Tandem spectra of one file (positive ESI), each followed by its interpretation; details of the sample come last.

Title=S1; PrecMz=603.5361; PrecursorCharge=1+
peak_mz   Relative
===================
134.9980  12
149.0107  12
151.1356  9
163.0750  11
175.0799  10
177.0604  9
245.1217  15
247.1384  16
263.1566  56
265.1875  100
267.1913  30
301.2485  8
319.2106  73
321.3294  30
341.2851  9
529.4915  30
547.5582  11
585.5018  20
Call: Ion formula C39H71O4+; adduct and structure open. This scan alone may not settle the call. Retention 48.8 min.

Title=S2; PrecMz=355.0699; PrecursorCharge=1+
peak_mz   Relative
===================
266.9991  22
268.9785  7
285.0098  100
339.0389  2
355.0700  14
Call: Reads as siloxane background ion. Retention 49.6 min.

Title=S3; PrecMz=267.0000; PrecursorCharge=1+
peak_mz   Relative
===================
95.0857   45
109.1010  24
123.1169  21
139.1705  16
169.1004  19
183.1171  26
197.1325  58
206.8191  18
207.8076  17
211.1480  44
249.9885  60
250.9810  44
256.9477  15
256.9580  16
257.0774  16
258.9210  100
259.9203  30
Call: No formula scored well. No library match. Retention 53.9 min.

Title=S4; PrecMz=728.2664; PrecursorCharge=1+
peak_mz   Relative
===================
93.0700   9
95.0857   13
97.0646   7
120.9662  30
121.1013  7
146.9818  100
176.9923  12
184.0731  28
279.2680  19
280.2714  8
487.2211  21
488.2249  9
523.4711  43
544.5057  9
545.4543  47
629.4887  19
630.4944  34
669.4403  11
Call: By mass alone: 121.1013 C9H13+, 95.0857 C7H11+, 93.0700 C7H9+. No formula scored well. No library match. Retention 53.7 min.

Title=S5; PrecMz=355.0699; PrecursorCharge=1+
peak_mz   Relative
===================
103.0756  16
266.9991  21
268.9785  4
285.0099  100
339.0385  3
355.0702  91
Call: Reads as siloxane background ion. Retention 48.6 min.

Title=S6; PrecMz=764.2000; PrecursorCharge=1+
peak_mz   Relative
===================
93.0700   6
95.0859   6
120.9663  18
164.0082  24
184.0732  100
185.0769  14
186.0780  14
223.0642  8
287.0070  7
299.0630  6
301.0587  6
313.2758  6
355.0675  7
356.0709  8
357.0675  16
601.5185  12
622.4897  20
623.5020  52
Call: By mass alone: 95.0859 C7H11+, 93.0700 C7H9+. No formula scored well. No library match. Retention 52.9 min.

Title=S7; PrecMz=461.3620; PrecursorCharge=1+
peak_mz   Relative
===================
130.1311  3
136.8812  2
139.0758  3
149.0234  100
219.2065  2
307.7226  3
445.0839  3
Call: Best ion formula, uncertain: C29H49O4+. Retention 52.4 min.
Structure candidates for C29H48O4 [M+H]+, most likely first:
1-O-decyl 2-O-undecyl benzene-1,2-dicarboxylate, CCCCCCCCCCCOC(=O)c1ccccc1C(=O)OCCCCCCCCCC, p=19%
1-O-decyl 2-O-(9-methyldecyl) benzene-1,2-dicarboxylate, CCCCCCCCCCOC(=O)c1ccccc1C(=O)OCCCCCCCCC(C)C, p=6%
CCCCCCCCCCCCCCOC(=O)c1ccccc1C(=O)OC(C)CCC(C)C, p=4%
2-O-(8-methylnonyl) 1-O-undecyl benzene-1,2-dicarboxylate, CCCCCCCCCCCOC(=O)c1ccccc1C(=O)OCCCCCCCC(C)C, p=4%
something else, p=67%
Fragment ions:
149.0234: C8H5O3+

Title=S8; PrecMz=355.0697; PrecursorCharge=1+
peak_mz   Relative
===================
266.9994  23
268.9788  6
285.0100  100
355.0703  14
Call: Reads as siloxane background ion. Retention 53.1 min.

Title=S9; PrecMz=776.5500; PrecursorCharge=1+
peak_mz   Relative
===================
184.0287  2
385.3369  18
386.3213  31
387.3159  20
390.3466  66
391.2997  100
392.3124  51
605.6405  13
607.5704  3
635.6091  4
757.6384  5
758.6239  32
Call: Best ion formula, uncertain: C45H77NO7P+. What was isolated is the M+2 isotope of that ion. Retention 53.9 min.

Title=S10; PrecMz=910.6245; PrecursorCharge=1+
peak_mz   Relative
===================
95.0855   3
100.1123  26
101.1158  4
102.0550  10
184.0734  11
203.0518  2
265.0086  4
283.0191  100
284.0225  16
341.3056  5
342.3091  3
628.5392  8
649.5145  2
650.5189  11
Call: By mass alone: 102.0550 C4H8NO2+, 100.1123 C6H14N+. No formula scored well. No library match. Retention 49.8 min.

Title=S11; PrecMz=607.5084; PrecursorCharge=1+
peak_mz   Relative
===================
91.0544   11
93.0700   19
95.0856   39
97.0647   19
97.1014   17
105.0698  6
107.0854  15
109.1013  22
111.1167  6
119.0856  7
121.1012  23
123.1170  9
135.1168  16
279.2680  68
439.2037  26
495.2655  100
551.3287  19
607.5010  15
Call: By mass alone: 135.1168 C10H15+, 123.1170 C9H15+, 121.1012 C9H13+, 119.0856 C9H11+, 111.1167 C8H15+, 109.1013 C8H13+, 107.0854 C8H11+, 105.0698 C8H9+, 97.1014 C7H13+, 95.0856 C7H11+, 93.0700 C7H9+, 91.0544 C7H7+. No formula scored well. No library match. Retention 53.4 min.

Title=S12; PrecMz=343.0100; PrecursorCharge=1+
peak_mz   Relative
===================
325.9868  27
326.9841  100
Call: Reads as inorganic or metal-containing ion. Retention 48.0 min.

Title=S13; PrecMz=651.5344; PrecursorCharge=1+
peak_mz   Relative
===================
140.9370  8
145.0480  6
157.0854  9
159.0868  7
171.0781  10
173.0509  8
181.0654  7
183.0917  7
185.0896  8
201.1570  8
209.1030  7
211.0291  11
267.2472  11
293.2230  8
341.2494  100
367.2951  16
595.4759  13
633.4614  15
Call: Likely formula C43H72O5 ([M+H-H2O]+, ion C43H71O4+). Class: Glycerolipids. This scan alone may not settle the call. Retention 48.4 min.
Fragment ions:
157.0854: C8H13O3+
181.0654: C13H9O+
341.2494: C23H33O2+

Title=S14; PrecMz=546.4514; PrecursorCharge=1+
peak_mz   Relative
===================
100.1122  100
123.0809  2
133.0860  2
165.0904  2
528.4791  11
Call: Best ion formula, uncertain: C34H60NO4+. Retention 48.6 min.
Fragment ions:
100.1122: C6H14N+

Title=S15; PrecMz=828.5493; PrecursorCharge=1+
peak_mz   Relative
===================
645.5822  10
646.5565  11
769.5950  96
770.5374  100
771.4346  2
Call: Ion formula C46H80NNaO8P+; adduct and structure open. This scan alone may not settle the call. Some main peaks are unassigned, so the spectrum may be mixed. Retention 51.1 min.

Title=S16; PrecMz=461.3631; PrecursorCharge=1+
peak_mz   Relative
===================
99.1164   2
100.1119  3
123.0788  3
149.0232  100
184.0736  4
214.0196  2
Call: Likely formula C29H48O4 ([M+H]+, ion C29H49O4+). Class: Benzene and substituted derivatives. This scan alone may not settle the call. Retention 50.0 min.
Structure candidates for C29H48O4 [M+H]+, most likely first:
1-O-decyl 2-O-undecyl benzene-1,2-dicarboxylate, CCCCCCCCCCCOC(=O)c1ccccc1C(=O)OCCCCCCCCCC, p=13%
2-henicosoxycarbonylbenzoic acid, CCCCCCCCCCCCCCCCCCCCCOC(=O)c1ccccc1C(=O)O, p=8%
something else, p=79%
Fragment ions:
149.0232: C8H5O3+

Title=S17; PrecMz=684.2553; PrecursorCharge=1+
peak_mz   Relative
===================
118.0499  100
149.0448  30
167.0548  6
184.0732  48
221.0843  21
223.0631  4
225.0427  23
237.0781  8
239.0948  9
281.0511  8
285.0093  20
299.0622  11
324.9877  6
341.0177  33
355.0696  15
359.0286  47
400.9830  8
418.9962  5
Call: Reads as siloxane background ion. Retention 51.5 min.

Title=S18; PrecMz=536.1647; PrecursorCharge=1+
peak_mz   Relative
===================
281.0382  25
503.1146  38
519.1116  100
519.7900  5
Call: Reads as siloxane background ion. This scan alone may not settle the call. Retention 53.8 min.

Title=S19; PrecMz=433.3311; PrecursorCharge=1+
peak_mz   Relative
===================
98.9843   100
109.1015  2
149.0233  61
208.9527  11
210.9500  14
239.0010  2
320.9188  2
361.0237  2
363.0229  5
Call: Best ion formula, uncertain: C27H45O4+. Some main peaks are unassigned, so the spectrum may be mixed. Retention 48.6 min.

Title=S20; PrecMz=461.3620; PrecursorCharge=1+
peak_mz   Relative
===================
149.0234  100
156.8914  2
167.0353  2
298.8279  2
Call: Best ion formula, uncertain: C29H49O4+. Class: Benzene and substituted derivatives. Retention 49.0 min.
Structure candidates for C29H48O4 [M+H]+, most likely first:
1-O-decyl 2-O-undecyl benzene-1,2-dicarboxylate, CCCCCCCCCCCOC(=O)c1ccccc1C(=O)OCCCCCCCCCC, p=22%
1-O-decyl 2-O-(9-methyldecyl) benzene-1,2-dicarboxylate, CCCCCCCCCCOC(=O)c1ccccc1C(=O)OCCCCCCCCC(C)C, p=7%
2-O-heptan-2-yl 1-O-tetradecyl benzene-1,2-dicarboxylate, CCCCCCCCCCCCCCOC(=O)c1ccccc1C(=O)OC(C)CCCCC, p=4%
1-O-hexadecyl 2-O-(3-methylbutyl) benzene-1,2-dicarboxylate, CCCCCCCCCCCCCCCCOC(=O)c1ccccc1C(=O)OCCC(C)C, p=4%
1-O-octyl 2-O-tridecyl benzene-1,2-dicarboxylate, CCCCCCCCCCCCCOC(=O)c1ccccc1C(=O)OCCCCCCCC, p=3%
something else, p=60%
Fragment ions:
149.0234: C8H5O3+

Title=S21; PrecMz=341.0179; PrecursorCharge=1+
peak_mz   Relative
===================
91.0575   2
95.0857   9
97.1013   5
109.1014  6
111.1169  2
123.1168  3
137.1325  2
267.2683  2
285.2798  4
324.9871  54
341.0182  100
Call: By mass alone: 123.1168 C9H15+, 109.1014 C8H13+, 97.1013 C7H13+, 95.0857 C7H11+. No formula scored well. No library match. Retention 47.6 min.

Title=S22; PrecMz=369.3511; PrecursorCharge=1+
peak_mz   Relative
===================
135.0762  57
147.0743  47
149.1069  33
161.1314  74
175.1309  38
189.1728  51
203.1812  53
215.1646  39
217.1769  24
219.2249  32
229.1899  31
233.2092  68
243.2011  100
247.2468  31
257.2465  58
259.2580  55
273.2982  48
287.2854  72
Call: Ion formula C27H45+; adduct and structure open. This scan alone may not settle the call. Some main peaks are unassigned, so the spectrum may be mixed. Retention 49.5 min.

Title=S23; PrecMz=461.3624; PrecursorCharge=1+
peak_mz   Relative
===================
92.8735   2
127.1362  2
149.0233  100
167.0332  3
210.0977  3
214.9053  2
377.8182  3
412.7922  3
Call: Best ion formula, uncertain: C29H49O4+. Class: Benzene and substituted derivatives. Retention 51.1 min.
Structure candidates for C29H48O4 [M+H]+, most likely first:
1-O-decyl 2-O-undecyl benzene-1,2-dicarboxylate, CCCCCCCCCCCOC(=O)c1ccccc1C(=O)OCCCCCCCCCC, p=18%
1-O-decyl 2-O-(9-methyldecyl) benzene-1,2-dicarboxylate, CCCCCCCCCCOC(=O)c1ccccc1C(=O)OCCCCCCCCC(C)C, p=8%
2-O-heptan-2-yl 1-O-tetradecyl benzene-1,2-dicarboxylate, CCCCCCCCCCCCCCOC(=O)c1ccccc1C(=O)OC(C)CCCCC, p=6%
1-O-hexadecyl 2-O-(3-methylbutyl) benzene-1,2-dicarboxylate, CCCCCCCCCCCCCCCCOC(=O)c1ccccc1C(=O)OCCC(C)C, p=5%
CCCCCCCCCCCCCCOC(=O)c1ccccc1C(=O)OC(C)CCC(C)C, p=4%
something else, p=59%
Fragment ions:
149.0233: C8H5O3+

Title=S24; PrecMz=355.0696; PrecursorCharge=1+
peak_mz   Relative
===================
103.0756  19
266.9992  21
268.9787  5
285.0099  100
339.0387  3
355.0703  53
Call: Reads as siloxane background ion. Retention 47.6 min.

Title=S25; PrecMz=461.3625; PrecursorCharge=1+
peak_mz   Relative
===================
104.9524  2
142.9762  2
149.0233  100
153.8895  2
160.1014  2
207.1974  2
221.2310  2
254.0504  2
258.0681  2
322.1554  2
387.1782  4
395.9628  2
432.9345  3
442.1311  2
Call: Best ion formula, uncertain: C29H49O4+. Class: Benzene and substituted derivatives. Retention 53.5 min.
Structure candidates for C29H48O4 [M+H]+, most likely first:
1-O-decyl 2-O-undecyl benzene-1,2-dicarboxylate, CCCCCCCCCCCOC(=O)c1ccccc1C(=O)OCCCCCCCCCC, p=13%
1-O-decyl 2-O-(9-methyldecyl) benzene-1,2-dicarboxylate, CCCCCCCCCCOC(=O)c1ccccc1C(=O)OCCCCCCCCC(C)C, p=5%
1-O-hexadecyl 2-O-(3-methylbutyl) benzene-1,2-dicarboxylate, CCCCCCCCCCCCCCCCOC(=O)c1ccccc1C(=O)OCCC(C)C, p=4%
2-O-(8-methylnonyl) 1-O-undecyl benzene-1,2-dicarboxylate, CCCCCCCCCCCOC(=O)c1ccccc1C(=O)OCCCCCCCC(C)C, p=3%
2-O-hexan-3-yl 1-O-pentadecyl benzene-1,2-dicarboxylate, CCCCCCCCCCCCCCCOC(=O)c1ccccc1C(=O)OC(CC)CCC, p=3%
something else, p=72%
Fragment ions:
149.0233: C8H5O3+

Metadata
Organism or sample type: Mus musculus
Acquired on: LTQ Orbitrap Velos
Sample metadata: time: 1 days; material: lung; method: lipidomics LC-MS/MS positive mode, LTQ Orbitrap Velos
Title: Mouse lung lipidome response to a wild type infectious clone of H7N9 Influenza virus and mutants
